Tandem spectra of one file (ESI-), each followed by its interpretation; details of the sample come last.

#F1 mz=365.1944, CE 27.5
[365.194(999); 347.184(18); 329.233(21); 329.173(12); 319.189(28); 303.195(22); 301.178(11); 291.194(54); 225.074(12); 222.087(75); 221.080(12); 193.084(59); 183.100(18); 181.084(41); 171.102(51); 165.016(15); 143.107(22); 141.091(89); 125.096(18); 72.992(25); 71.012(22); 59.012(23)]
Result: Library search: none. No formula scored well. Neutral losses: H2O to 347.184, 2 H2O to 329.173, CH2O2 to 319.189, C2H2O3 to 291.194.

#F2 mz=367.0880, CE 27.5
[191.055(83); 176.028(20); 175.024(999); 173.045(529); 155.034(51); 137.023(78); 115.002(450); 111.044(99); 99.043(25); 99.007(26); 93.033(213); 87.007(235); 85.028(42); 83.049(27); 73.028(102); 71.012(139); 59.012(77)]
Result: The ion is C13H19O12-.

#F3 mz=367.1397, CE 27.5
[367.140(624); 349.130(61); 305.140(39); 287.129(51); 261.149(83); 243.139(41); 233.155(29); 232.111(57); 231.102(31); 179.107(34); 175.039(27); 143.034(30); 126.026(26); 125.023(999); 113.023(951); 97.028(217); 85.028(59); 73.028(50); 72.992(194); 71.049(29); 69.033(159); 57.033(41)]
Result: Tentative composition C18H23O8-.

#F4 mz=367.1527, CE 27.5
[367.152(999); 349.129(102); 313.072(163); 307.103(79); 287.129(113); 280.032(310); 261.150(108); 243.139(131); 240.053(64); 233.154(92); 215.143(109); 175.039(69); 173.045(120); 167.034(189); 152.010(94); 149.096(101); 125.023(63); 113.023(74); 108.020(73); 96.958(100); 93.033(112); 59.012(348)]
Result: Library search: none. No formula scored well. By mass alone: 108.020 C4H2N3O-.

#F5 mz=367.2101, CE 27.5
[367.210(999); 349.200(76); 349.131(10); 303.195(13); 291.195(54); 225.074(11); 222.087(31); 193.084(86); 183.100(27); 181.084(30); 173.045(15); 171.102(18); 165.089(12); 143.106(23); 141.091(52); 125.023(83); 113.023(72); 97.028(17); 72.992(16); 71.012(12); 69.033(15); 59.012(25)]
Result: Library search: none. No formula scored well. Neutral losses: H2O to 349.200, CH2O2 + H2O to 303.195.

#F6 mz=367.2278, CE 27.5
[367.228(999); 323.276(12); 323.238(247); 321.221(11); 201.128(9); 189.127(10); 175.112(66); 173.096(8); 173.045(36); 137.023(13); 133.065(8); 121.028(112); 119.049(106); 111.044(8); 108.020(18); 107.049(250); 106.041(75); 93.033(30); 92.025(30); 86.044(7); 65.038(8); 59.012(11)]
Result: Likely formula C24H32O3 ([M-H]-, ion C24H31O3-).

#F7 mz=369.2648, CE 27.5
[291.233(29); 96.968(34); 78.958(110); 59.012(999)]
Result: Tentative composition C21H37O5-.

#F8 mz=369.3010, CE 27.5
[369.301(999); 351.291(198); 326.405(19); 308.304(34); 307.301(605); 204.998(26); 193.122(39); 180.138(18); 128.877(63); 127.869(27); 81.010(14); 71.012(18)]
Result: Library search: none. Tentative formulas, best first: C22H41O4- 0.90. If right, neutral C22H42O4, [M-H]-. Assuming C22H41O4-: main product ions: 351.291 C22H39O3-, 307.301 C21H39O-. Neutral losses: H2O to 351.291.

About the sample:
Source given for the study: Ginkgo biloba
Mass spectrometer: Q Exactive
Dataset: Reference metabolome of Ginkgo biloba, several tissues, redundant spectra removed
